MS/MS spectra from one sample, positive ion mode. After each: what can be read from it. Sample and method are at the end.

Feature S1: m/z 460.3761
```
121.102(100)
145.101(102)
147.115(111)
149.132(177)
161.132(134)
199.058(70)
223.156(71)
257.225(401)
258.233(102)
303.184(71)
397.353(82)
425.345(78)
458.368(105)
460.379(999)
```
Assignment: By mass alone: 121.102 C9H13+. Candidate ion formulas, none certain: C29H50NO3+, score 0.38. Elutes at 6.4 min.

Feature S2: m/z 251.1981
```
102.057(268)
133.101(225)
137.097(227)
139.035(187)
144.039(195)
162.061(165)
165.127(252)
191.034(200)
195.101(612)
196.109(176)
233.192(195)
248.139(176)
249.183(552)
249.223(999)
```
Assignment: Unassigned. Elutes at 6.8 min.

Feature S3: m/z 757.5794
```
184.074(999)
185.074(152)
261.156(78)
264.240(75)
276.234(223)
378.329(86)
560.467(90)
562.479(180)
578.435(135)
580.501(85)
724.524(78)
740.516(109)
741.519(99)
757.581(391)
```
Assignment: No annotation. Elutes at 9.1 min.

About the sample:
Organism: Tunicata
Instrument: Bruker Maxis qTOF
Preparation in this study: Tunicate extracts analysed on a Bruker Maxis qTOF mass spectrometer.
Material: tunicate extract
Setting: South Africa marine collection
Method: Bruker Maxis qTOF
Project: South African Tunicate Collection
